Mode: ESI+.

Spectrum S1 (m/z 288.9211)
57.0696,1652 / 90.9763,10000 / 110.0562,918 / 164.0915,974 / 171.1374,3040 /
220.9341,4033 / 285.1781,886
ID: No confident match or formula. RT = 9.5 min CE 35.

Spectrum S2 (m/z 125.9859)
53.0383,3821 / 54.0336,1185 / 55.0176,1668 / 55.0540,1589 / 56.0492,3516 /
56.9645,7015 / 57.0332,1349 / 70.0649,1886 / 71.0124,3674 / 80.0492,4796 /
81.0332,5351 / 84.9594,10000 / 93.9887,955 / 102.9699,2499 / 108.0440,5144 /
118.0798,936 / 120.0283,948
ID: Unknown. The spectrum may be mixed. RT = 9.5 min CE 35.

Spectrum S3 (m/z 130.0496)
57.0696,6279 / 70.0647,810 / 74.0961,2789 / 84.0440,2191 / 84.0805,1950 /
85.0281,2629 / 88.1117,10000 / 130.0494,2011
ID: C5H8NO3+; most likely C5H7NO3 as [M+H]+. No structure assigned. The spectrum may be mixed. RT = 9.5 min CE 35.

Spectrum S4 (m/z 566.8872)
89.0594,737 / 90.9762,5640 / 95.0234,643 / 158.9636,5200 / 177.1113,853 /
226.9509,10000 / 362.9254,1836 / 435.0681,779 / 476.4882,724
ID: Reads as inorganic or metal-containing ion. Confidence 0.80. RT = 9.5 min CE 35.

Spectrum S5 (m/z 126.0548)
53.0383,1066 "C4H5+" / 54.0336,230 "C3H4N+" / 56.0492,599 "C3H6N+" / 56.9645,1503 / 70.0649,254 "C4H8N+" /
71.0125,692 "C3H3O2+" / 80.0491,972 "C5H6N+" / 81.0331,1295 "C5H5O+" / 84.9594,2422 / 102.9700,316 /
108.0439,1306 "C6H6NO+" / 109.0283,232 "C6H5O2+" / 126.0545,10000 "C6H8NO2+ (precursor)"
ID: C6H8NO2+; most likely C6H7NO2 as [M+H]+. No structure assigned. Confidence 0.79. RT = 9.6 min CE 35.
Structure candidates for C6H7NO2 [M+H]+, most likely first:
- 7-methyl-4H-1,4-oxazepin-5-one, CC1=CC(=O)NC=CO1: 9%
- 2-methyl-4H-1,4-oxazepin-5-one, CC1=CNC(=O)C=CO1: 6%
- Cc1occc(=O)c1N (in silico): 4%
- 2-methyl-1,4-oxazepin-6-ol, CC1=CN=CC(O)=CO1: 3%
- Cc1c(N)occc1=O (in silico): 3%
- other: 75%

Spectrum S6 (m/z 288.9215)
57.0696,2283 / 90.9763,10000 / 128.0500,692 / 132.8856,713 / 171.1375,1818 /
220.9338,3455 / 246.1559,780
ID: Unassigned. RT = 9.6 min CE 35.

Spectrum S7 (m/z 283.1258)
74.9202,2922 / 89.0594,7417 "C4H9O2+" / 102.8497,2893 / 125.9818,3096 "C4NO4+" / 133.0856,6230 "C6H13O3+" /
133.9638,3474 / 152.0314,8784 "C5H7NNaO3+" / 154.0835,3691 "C6H13NNaO2+" / 265.1142,3184 "C11H18N2NaO4+" / 268.2168,3857 /
283.1264,10000 "C11H20N2NaO5+ (precursor)"
ID: [M+Na]+ of C11H20N2O5; a weak lead is gamma-Glutamylleucine, CC(C)CC(NC(=O)CCC(N)C(=O)O)C(=O)O or something close to it. Likely class: Carboxylic acids and derivatives. Confidence 0.57. RT = 9.6 min CE 35.
Structure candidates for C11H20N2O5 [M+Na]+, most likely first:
- gamma-Glutamylleucine, CC(C)CC(NC(=O)CCC(N)C(=O)O)C(=O)O: 18%
- 2-[[(4S)-4-amino-4-carboxybutanoyl]amino]hexanoic acid, CCCCC(NC(=O)CCC(N)C(=O)O)C(=O)O: 5%
- gamma-Glu-Ile, CCC(C)C(NC(=O)CCC(N)C(=O)O)C(=O)O: 3%
- other: 74%

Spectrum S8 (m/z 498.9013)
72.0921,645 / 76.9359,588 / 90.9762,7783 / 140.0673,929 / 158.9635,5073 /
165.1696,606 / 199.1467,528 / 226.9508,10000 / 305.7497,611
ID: Reads as salt cluster ion (C7H3O10F6Na6+). Confidence 0.96. RT = 9.6 min CE 35.

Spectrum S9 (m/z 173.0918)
50.9835,612 / 59.0801,637 / 70.0648,814 "C4H8N+" / 72.0441,1410 "C3H6NO+" / 75.8875,612 /
84.9740,659 / 90.9321,604 / 97.0757,4124 "C5H9N2+" / 98.0596,2382 "C5H8NO+" / 114.1374,599 /
127.0861,5063 "C6H11N2O+" / 133.0702,590 / 137.1648,548 / 173.0915,10000 "C7H13N2O3+ (precursor)"
ID: C7H13N2O3+; most likely C7H12N2O3 as [M+H]+. No structure assigned. Likely class: Carboxylic acids and derivatives. Confidence 0.75. The spectrum may be mixed. RT = 9.6 min CE 35.

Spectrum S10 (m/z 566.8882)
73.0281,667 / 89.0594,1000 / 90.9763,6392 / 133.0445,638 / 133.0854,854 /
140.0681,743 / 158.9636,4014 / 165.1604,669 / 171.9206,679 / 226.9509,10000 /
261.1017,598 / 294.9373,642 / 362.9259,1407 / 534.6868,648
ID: Reads as inorganic or metal-containing ion. Confidence 0.80. RT = 9.6 min CE 35.

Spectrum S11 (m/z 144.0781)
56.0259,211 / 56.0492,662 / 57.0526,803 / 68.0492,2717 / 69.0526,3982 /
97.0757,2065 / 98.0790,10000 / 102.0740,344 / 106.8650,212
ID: No confident match or formula. The spectrum may be mixed. RT = 9.6 min CE 35.

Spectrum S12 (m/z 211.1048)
123.1353,3926 / 124.0366,10000 "C4H7NNaO2+" / 144.9313,3914 / 152.0316,7979 "C5H7NNaO3+" / 159.0371,4199 /
211.1048,6348 "C8H16N2NaO3+ (precursor)"
ID: C8H16N2NaO3+; most likely C8H16N2O3 as [M+Na]+. No structure assigned. Likely class: Carboxylic acids and derivatives. Confidence 0.71. RT = 9.6 min CE 35.

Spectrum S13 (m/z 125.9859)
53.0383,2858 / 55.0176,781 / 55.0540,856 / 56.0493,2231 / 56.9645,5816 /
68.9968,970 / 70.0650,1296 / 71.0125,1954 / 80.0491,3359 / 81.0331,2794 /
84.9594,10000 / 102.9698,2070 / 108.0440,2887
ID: No confident match or formula. The spectrum may be mixed. RT = 9.6 min CE 35.

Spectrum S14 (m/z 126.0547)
50.0474,170 / 52.0744,167 / 53.0383,1129 "C4H5+" / 54.0336,405 "C3H4N+" / 55.0176,214 "C3H3O+" /
55.0539,341 "C4H7+" / 56.0492,695 "C3H6N+" / 56.9646,1366 / 57.0333,381 "C3H5O+" / 60.9043,181 /
70.0648,345 "C4H8N+" / 71.0124,645 "C3H3O2+" / 80.0492,1085 "C5H6N+" / 81.0332,920 "C5H5O+" / 84.9594,2308 /
102.9699,464 / 108.0441,802 "C6H6NO+" / 109.0280,274 "C6H5O2+" / 120.9802,180 / 126.0546,10000 "C6H8NO2+ (precursor)"
ID: C6H8NO2+; most likely C6H7NO2 as [M+H]+. No structure assigned. Confidence 0.80. RT = 9.6 min CE 35.
Structure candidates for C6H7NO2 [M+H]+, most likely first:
- 7-methyl-4H-1,4-oxazepin-5-one, CC1=CC(=O)NC=CO1: 9%
- 2-methyl-4H-1,4-oxazepin-5-one, CC1=CNC(=O)C=CO1: 6%
- Cc1occc(=O)c1N (in silico): 4%
- 2-methyl-1,4-oxazepin-6-ol, CC1=CN=CC(O)=CO1: 3%
- Cc1c(N)occc1=O (in silico): 3%
- other: 75%

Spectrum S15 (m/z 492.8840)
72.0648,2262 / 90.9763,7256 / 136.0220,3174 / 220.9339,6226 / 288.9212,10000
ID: Reads as inorganic or metal-containing ion. Confidence 0.65. RT = 9.6 min CE 35.

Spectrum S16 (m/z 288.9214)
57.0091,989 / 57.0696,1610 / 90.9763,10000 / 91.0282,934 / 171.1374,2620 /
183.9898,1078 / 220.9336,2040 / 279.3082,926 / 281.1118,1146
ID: Unknown. RT = 9.6 min CE 35.

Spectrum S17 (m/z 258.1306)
135.1145,1667 / 155.0675,2174 "C6H12NaO3+" / 162.1087,1517 / 171.0623,10000 "C6H12NaO4+" / 216.0917,1638 /
242.0753,1610 / 258.1307,3149 "C10H21NNaO5+ (precursor)"
ID: Ion formula probably C10H21NNaO5+. Confidence 0.51. RT = 9.6 min CE 35.

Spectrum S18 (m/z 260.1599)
58.0649,613 "C3H8N+" / 100.0753,1743 "C5H10NO+" / 101.8810,442 / 141.0655,448 "C6H9N2O2+" / 155.1174,5259 "C8H15N2O+" /
212.1872,424 / 260.1599,10000 "C11H22N3O4+ (precursor)"
ID: C11H22N3O4+; most likely C11H21N3O4 as [M+H]+. No structure assigned. Likely class: Carboxylic acids and derivatives. Confidence 0.84. RT = 9.6 min CE 35.

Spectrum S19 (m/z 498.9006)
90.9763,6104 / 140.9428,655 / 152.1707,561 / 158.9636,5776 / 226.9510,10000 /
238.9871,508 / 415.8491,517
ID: Reads as salt cluster ion (C7H3O10F6Na6+). Confidence 0.96. RT = 9.6 min CE 35.

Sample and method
Species: Homo sapiens
Acquired on: Obitrap ID-X Tribrid
Study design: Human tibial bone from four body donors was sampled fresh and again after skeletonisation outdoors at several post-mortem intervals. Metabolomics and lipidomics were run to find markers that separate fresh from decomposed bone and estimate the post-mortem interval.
Sample metadata: material: tibial bone; method: HILIC, positive ESI, metabolomics; decomposition stage: Skeletonised; clinical group: deceased body donor; time: 219 days post-mortem
Project: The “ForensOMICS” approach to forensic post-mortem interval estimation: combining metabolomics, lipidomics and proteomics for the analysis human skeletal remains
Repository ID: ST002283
